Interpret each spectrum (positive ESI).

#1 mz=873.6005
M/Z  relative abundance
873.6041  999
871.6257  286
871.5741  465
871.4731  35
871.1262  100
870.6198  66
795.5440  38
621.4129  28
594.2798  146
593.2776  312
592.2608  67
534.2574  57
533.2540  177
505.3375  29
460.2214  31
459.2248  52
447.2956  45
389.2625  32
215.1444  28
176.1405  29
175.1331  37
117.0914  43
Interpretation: Fragments with one fitting formula: 117.0914 C6H13O2+. Elutes at 543 s.

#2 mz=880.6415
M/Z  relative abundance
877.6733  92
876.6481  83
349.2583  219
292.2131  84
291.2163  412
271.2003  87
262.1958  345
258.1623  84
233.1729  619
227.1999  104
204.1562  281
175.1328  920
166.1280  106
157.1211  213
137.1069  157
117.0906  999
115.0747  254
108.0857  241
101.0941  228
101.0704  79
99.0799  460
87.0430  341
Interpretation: Fragments with one fitting formula: 137.1069 C8H13N2+, 117.0906 C6H13O2+. Elutes at 558 s.

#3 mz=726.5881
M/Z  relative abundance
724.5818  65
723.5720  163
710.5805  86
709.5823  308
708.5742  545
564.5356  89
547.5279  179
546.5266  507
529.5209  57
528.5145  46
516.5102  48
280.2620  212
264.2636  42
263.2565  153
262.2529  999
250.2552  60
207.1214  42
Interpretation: Tentatively the lipid HexCer 36:2;O2 (C42H79NO8, [M+H]+). Elutes at 555 s.

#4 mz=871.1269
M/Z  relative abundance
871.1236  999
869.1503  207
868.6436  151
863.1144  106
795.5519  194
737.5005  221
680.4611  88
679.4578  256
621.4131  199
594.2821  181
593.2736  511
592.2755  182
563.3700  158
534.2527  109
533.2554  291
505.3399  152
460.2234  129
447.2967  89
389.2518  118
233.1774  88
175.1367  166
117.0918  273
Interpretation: Unassigned. Elutes at 547 s.

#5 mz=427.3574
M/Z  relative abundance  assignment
427.3573  248  precursor
425.3777  86
219.1377  88  C14H19O2+
205.1214  149
191.1086  84
177.0896  184
166.0944  97
165.0918  999  C10H13O2+
164.0868  81
163.1126  140  C11H15O+
149.0961  75  C10H13O+
135.1144  44
97.1008  42  C7H13+
81.0694  42  C6H9+
Interpretation: C29H47O2+; most likely C29H46O2 as [M+H]+. No structure assigned. This scan alone may not settle the call. Elutes at 556 s.
Structure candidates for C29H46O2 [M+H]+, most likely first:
- CC(C)=CCCC(C)=CCCC(C)CCCC1(C)CCc2c(C)c(O)c(C)c(C)c2O1, p=0.28
- CC(C)=CCCC(C)CCCC(C)=CCCC1(C)CCc2c(C)c(O)c(C)c(C)c2O1 (in silico), p=0.03
- other, p=0.69

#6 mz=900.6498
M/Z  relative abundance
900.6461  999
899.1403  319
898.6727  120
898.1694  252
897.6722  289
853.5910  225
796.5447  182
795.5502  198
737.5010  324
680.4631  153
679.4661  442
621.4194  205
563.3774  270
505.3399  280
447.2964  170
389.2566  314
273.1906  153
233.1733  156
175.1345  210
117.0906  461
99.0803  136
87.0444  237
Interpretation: Fragments with one fitting formula: 117.0906 C6H13O2+, 99.0803 C6H11O+, 87.0444 C4H7O2+. Elutes at 558 s.

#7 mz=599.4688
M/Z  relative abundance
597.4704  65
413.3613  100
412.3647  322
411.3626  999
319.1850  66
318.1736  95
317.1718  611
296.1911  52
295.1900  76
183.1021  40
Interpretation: Best ion formula, uncertain: C38H63O5+. This scan alone may not settle the call. Elutes at 551 s.

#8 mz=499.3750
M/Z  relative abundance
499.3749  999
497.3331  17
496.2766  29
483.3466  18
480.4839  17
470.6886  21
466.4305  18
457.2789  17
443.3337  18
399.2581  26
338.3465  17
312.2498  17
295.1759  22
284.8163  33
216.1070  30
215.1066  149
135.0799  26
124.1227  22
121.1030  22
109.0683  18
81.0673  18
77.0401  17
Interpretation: Best ion formula, uncertain: C30H52NaO4+. This scan alone may not settle the call. Elutes at 548 s.

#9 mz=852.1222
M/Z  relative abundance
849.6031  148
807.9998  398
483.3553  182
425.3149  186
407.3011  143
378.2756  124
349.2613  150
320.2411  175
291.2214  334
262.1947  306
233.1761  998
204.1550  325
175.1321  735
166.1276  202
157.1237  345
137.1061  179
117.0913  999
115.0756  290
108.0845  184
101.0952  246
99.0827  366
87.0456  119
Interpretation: Fragments with one fitting formula: 117.0913 C6H13O2+, 115.0756 C6H11O2+. Elutes at 547 s.

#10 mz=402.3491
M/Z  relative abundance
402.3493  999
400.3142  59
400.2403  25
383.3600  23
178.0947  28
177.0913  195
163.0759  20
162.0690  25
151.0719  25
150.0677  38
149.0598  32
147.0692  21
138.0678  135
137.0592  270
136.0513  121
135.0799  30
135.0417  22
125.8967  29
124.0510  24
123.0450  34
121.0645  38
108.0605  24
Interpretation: Fragments with one fitting formula: 124.0510 C5H6N3O+, 121.0645 C8H9O+. Elutes at 549 s.

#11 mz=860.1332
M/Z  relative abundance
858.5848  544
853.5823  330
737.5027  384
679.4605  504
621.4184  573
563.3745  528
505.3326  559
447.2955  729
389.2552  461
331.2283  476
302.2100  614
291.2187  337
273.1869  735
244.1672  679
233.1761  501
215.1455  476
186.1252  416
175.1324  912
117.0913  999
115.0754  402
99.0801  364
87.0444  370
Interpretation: Fragments with one fitting formula: 117.0913 C6H13O2+, 115.0754 C6H11O2+, 99.0801 C6H11O+, 87.0444 C4H7O2+. Elutes at 549 s.

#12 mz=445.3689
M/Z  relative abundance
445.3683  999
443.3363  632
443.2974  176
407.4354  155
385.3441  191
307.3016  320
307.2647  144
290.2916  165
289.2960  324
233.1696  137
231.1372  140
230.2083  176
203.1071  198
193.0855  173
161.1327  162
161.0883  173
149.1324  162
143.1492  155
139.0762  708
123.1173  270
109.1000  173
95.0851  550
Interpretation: Best ion formula, uncertain: C29H49O3+. This scan alone may not settle the call. Elutes at 554 s.

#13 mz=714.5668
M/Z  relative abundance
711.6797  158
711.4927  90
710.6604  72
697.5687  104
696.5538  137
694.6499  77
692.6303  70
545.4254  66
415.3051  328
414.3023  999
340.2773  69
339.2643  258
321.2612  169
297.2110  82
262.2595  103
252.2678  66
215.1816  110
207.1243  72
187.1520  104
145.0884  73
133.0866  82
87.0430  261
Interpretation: The ion is C44H76NO6+. Elutes at 553 s.

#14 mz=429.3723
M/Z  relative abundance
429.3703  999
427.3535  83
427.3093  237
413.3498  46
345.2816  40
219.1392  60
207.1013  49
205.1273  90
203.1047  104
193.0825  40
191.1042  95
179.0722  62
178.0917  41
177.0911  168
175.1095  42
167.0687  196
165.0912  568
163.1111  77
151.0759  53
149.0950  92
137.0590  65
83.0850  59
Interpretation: Fragments with one fitting formula: 165.0912 C10H13O2+, 151.0759 C9H11O2+. Elutes at 546 s.

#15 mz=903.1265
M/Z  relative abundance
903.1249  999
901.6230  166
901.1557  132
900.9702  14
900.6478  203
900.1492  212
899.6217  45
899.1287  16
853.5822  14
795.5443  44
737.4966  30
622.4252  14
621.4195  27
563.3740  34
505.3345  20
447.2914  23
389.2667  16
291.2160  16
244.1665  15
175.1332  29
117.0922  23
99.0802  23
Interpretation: Fragments with one fitting formula: 99.0802 C6H11O+. Elutes at 557 s.

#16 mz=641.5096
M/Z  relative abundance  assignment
641.5085  450  precursor
624.4992  176
623.5019  293  C36H67N2O6+ (loss of H2O)
536.4638  157
417.2947  98
400.2881  77
399.2850  370  C21H39N2O5+
381.2757  186  C21H37N2O4+
331.2726  83
330.2629  311
312.2546  316  C18H34NO3+
295.2453  220
294.2424  999  C18H32NO2+
267.2505  64
266.2497  493
238.2271  150
237.2211  953  C16H29O+
187.0724  64  C7H11N2O4+
163.0719  94  C5H11N2O4+
146.0673  63
145.0602  319  C5H9N2O3+
106.0499  350  C3H8NO3+
Interpretation: C36H69N2O7+; most likely C36H68N2O7 as [M+H]+. No structure assigned. Likely class: Carboxylic acids and derivatives. Elutes at 550 s.
Structure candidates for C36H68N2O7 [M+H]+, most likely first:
- Topostin D (D640), CCCCCCCCCCCCCC(CC(=O)NCC(=O)NC(CO)C(=O)O)OC(=O)CCCCCCCCCCCC(C)C, p=0.14
- CC(C)CCCCCCCCCCCC(=O)OC(CCCCCCCCCCC(C)C)CC(=O)NCC(=O)NC(CO)C(=O)O, p=0.14
- NAGlySer 15:0/16:0, CCCCCCCCCCCCCCC(=O)OC(CCCCCCCC)CCCCCCC(=O)NCC(=O)NC(CO)C(=O)O, p=0.04
- other, p=0.68

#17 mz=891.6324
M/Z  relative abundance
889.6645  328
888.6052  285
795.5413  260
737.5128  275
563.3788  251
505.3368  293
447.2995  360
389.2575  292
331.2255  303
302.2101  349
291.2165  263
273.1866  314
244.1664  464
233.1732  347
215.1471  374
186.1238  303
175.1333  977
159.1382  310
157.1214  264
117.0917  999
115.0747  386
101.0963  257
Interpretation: Fragments with one fitting formula: 159.1382 C9H19O2+, 101.0963 C6H13O+. Elutes at 557 s.

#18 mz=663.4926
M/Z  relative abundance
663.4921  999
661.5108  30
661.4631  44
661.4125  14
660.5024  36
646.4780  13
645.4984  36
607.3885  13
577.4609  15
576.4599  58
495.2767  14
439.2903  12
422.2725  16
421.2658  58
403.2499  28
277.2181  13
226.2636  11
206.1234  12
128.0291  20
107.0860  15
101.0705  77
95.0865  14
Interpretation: Best ion formula, uncertain: C36H68N2NaO7+. This scan alone may not settle the call. Elutes at 552 s.

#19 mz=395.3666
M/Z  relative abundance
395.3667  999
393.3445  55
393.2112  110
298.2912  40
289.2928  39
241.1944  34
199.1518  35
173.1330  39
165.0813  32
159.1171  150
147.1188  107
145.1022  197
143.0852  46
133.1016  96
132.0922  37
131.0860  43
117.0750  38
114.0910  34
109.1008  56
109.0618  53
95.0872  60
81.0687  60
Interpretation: The ion is C29H47+. This scan alone may not settle the call. Elutes at 547 s.

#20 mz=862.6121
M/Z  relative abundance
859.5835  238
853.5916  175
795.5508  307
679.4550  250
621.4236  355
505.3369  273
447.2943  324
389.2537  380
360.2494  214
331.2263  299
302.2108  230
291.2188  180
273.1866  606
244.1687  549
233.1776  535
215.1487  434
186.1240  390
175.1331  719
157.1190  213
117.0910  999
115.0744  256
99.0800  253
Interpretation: Fragments with one fitting formula: 117.0910 C6H13O2+. Elutes at 546 s.

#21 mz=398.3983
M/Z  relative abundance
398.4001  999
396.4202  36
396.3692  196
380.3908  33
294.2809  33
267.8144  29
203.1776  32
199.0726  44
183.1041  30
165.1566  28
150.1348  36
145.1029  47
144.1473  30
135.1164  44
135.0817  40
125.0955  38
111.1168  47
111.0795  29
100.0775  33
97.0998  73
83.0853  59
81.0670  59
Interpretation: Best ion formula, uncertain: C25H52NO2+. This scan alone may not settle the call. Elutes at 555 s.

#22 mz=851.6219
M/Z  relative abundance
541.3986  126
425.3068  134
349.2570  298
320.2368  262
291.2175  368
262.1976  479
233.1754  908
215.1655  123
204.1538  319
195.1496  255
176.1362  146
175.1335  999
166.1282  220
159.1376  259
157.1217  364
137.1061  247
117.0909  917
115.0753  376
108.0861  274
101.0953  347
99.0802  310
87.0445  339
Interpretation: Fragments with one fitting formula: 117.0909 C6H13O2+, 115.0753 C6H11O2+, 99.0802 C6H11O+, 87.0445 C4H7O2+. Elutes at 548 s.

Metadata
Organism: Homo sapiens
Mass spectrometer: maXis
Material: feces
Dataset: Danone fermentation study
